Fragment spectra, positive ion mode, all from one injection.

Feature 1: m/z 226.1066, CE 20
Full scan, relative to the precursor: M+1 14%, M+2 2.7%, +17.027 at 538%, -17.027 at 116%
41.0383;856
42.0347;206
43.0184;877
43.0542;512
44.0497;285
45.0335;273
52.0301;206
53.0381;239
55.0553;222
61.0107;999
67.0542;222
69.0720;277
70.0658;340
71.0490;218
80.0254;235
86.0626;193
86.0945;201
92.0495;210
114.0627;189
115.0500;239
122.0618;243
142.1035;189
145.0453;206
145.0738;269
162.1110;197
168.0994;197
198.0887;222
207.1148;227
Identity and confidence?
Composition C11H16NO4+; not identified further. A better scan would help confirm this. Eluted at 6.8 min.

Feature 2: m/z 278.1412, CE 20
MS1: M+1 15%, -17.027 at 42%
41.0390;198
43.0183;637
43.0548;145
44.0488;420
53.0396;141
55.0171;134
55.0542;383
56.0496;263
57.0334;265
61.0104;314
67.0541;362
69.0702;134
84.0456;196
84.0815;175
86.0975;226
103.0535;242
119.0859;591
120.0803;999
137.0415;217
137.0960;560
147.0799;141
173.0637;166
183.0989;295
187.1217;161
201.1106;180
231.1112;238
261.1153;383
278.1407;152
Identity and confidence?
Fragment formulas: 120.0803 C8H10N+, 119.0859 C9H11+, 43.0183 C2H3O+. Tentative composition C12H24NO4S+. Eluted at 6.8 min.

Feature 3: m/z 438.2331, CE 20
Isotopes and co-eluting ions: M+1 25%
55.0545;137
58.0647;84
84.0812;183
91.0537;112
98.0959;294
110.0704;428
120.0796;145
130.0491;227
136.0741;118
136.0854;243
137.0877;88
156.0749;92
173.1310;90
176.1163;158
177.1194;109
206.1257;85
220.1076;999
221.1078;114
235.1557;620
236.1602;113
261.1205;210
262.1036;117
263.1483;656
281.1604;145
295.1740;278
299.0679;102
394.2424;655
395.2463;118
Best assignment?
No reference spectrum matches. No confident formula. Neutral losses: C8H13NO5 to 235.1557. Low-mass fragments fit 130.0491 C5H8NO3+, 110.0704 C5H8N3+, 98.0959 C6H12N+, 91.0537 C7H7+, 55.0545 C4H7+. Eluted at 6.8 min.

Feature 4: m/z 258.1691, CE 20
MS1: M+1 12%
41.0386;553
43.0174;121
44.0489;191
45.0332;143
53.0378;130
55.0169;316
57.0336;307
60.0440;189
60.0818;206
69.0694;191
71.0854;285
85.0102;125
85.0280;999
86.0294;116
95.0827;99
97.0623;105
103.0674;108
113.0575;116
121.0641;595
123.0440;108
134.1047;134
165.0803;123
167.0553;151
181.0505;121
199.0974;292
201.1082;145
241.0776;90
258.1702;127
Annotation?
Fragment formulas: 121.0641 C8H9O+, 85.0280 C4H5O2+. Tentative composition C13H24NO4+. Eluted at 6.8 min.

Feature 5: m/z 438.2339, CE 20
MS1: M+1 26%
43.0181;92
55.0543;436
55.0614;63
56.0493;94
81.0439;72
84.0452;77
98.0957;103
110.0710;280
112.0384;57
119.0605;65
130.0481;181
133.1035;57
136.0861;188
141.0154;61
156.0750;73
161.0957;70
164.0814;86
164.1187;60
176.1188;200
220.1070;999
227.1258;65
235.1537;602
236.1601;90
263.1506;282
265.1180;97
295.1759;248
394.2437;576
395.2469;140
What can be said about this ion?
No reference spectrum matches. No confident formula. Neutral losses: CO2 to 394.2437. Low-mass fragments fit 136.0861 C7H10N3+, 110.0710 C5H8N3+, 98.0957 C6H12N+, 56.0493 C3H6N+, 55.0543 C4H7+. Eluted at 6.8 min.

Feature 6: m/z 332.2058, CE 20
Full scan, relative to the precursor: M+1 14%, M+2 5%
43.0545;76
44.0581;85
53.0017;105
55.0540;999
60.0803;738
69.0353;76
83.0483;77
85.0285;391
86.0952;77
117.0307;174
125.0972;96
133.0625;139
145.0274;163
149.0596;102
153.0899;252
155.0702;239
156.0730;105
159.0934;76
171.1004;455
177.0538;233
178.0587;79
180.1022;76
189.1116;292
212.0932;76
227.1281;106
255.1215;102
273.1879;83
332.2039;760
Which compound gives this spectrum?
Main product ions: 171.1004 C9H15O3+, 85.0285 C4H5O2+, 60.0803 C3H10N+, 55.0540 C4H7+. Likely the lipid CAR 9:1;O2 (C16H29NO6, [M+H]+). Eluted at 6.8 min.

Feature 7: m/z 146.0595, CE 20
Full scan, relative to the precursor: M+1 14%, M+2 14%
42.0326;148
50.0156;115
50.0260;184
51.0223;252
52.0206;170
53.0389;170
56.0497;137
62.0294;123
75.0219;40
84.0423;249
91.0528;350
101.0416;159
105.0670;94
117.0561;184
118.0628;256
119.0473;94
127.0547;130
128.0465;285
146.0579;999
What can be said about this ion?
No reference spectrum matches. No confident formula. Low-mass fragments fit 56.0497 C3H6N+, 53.0389 C4H5+, 51.0223 C4H3+. Eluted at 6.8 min.

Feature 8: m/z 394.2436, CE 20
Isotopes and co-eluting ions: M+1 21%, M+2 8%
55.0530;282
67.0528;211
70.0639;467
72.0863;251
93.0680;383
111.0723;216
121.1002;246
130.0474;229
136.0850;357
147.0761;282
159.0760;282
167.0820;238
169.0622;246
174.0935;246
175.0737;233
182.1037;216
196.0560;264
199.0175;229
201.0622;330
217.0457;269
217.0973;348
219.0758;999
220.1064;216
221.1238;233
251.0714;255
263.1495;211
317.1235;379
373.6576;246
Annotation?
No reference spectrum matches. No confident formula. Low-mass fragments fit 159.0760 C6H11N2O3+, 147.0761 C5H11N2O3+, 121.1002 C9H13+. Eluted at 6.8 min.

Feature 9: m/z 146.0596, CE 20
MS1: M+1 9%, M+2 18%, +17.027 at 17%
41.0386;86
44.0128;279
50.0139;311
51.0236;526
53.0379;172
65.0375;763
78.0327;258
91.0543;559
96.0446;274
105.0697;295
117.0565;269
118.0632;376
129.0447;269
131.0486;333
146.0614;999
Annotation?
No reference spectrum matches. No confident formula. Low-mass fragments fit 96.0446 C5H6NO+, 91.0543 C7H7+, 53.0379 C4H5+, 41.0386 C3H5+. Eluted at 6.8 min.

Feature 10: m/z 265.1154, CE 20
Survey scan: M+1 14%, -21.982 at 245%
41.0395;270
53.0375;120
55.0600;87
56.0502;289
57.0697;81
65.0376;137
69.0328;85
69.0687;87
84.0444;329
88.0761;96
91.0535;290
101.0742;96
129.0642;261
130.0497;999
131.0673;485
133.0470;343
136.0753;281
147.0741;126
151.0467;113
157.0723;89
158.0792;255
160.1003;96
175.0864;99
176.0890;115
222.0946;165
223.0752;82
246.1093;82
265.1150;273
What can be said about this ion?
C11H18N2NaO4+; most likely C11H18N2O4 as [M+Na]+. No structure assigned. Likely class: Carboxylic acids and derivatives. This ion alone may not settle the call. Eluted at 6.8 min.

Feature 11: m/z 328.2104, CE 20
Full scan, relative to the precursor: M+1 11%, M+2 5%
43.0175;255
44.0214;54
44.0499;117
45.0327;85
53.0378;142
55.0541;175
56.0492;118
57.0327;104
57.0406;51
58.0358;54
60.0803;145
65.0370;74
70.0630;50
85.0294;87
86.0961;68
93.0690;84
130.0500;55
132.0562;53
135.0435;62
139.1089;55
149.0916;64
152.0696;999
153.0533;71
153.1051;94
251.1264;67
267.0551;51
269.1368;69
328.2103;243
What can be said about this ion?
Fragment formulas: 152.0696 C8H10NO2+, 60.0803 C3H10N+, 55.0541 C4H7+, 43.0175 C2H3O+. Tentative composition C17H30NO5+. Eluted at 6.8 min.

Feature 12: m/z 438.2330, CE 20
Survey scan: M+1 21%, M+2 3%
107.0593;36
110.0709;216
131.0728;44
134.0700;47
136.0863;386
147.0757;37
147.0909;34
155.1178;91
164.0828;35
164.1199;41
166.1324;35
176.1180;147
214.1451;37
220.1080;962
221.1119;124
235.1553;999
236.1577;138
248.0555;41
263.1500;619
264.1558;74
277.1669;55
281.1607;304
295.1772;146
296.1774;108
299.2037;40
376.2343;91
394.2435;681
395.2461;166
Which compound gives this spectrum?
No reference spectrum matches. Formula candidates: C20H32N5O6+ (83% of fragment height). Neutral losses: CO2 to 394.2435, C8H13NO5 to 235.1553. Low-mass fragments fit 155.1178 C8H15N2O+, 136.0863 C7H10N3+, 110.0709 C5H8N3+. Eluted at 6.8 min.

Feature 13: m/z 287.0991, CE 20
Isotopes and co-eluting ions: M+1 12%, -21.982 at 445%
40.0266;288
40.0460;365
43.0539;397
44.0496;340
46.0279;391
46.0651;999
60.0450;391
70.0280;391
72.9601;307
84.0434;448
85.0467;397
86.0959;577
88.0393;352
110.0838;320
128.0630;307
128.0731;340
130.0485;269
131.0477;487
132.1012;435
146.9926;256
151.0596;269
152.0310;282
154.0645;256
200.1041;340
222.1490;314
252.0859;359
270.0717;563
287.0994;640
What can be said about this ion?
Tentative composition C13H16N2NaO4+. This ion alone may not settle the call. Eluted at 6.8 min.

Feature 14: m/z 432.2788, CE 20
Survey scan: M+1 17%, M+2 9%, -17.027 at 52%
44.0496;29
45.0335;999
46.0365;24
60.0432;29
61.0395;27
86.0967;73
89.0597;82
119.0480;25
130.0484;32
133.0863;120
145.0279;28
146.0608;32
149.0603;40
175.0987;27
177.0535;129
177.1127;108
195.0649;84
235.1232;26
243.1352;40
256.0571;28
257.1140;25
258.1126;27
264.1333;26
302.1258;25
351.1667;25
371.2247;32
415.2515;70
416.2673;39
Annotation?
Peaks explained: 195.0649 C10H11O4+, 177.0535 C10H9O3+, 133.0863 C6H13O3+, 45.0335 C2H5O+. Tentatively Nonaethylene glycol, OCCOCCOCCOCCOCCOCCOCCOCCOCCO (C18H38O10, [M+NH4]+). Likely class: Organooxygen compounds. Eluted at 6.8 min.
Chance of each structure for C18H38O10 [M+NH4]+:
- Nonaethylene glycol, OCCOCCOCCOCCOCCOCCOCCOCCOCCO: 65%
- not listed: 35%

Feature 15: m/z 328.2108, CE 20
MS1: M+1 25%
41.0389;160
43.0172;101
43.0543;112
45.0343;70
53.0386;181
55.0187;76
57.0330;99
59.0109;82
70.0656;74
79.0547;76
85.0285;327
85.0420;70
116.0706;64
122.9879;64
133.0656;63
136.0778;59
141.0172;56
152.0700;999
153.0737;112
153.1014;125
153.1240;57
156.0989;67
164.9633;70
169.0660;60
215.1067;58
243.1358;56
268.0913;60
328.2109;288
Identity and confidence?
Tentative composition C17H30NO5+. A better scan would help confirm this. Eluted at 6.8 min.

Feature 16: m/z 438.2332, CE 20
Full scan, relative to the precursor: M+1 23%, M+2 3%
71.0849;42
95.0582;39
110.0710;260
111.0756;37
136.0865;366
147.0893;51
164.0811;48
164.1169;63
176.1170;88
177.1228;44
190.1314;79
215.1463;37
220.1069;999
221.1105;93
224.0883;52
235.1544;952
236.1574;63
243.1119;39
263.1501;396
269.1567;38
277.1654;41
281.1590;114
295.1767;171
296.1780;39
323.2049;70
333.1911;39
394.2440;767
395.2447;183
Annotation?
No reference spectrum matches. Formula candidates: C20H32N5O6+ (80% of fragment height). Neutral losses: CO2 to 394.2440, C8H13NO5 to 235.1544. Low-mass fragments fit 136.0865 C7H10N3+, 110.0710 C5H8N3+. Eluted at 6.8 min.

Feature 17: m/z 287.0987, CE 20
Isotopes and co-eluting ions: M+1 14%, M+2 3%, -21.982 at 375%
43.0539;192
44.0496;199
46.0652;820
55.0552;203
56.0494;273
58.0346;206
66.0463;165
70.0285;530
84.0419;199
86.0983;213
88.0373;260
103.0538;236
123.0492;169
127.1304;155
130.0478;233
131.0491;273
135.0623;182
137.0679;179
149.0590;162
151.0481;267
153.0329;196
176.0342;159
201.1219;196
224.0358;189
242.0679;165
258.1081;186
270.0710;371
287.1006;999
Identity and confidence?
Tentative composition C13H16N2NaO4+. This ion alone may not settle the call. Eluted at 6.8 min.

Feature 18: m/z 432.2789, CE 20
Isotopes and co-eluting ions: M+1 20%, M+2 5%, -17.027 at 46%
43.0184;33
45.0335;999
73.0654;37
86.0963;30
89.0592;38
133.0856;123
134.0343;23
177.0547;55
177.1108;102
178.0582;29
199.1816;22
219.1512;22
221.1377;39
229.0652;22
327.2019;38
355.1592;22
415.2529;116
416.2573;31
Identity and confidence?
Assigned ions: 415.2529 C18H39O10+, 177.1108 C8H17O4+, 177.0547 C10H9O3+, 133.0856 C6H13O3+, 45.0335 C2H5O+. Tentatively Nonaethylene glycol, OCCOCCOCCOCCOCCOCCOCCOCCOCCO (C18H38O10, [M+NH4]+). Likely class: Organooxygen compounds. Eluted at 6.8 min.
Chance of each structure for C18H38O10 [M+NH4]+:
- Nonaethylene glycol, OCCOCCOCCOCCOCCOCCOCCOCCOCCO: 67%
- not listed: 33%

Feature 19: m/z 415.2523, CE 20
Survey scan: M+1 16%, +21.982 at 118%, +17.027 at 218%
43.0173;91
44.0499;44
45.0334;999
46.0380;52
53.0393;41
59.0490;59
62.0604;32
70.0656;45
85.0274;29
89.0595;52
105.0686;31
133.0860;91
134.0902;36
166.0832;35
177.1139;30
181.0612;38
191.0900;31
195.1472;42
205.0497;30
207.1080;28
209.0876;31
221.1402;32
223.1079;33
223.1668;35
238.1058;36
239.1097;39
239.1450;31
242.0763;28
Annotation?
[M+H]+ of C18H38O10; a weak lead is Nonaethylene glycol, OCCOCCOCCOCCOCCOCCOCCOCCOCCO or something close to it. Eluted at 6.9 min.
Chance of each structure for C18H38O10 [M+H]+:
- Nonaethylene glycol, OCCOCCOCCOCCOCCOCCOCCOCCOCCO: 39%
- not listed: 61%

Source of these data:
Species: Homo sapiens
Mass spectrometer: Bruker TIMS tof MS
This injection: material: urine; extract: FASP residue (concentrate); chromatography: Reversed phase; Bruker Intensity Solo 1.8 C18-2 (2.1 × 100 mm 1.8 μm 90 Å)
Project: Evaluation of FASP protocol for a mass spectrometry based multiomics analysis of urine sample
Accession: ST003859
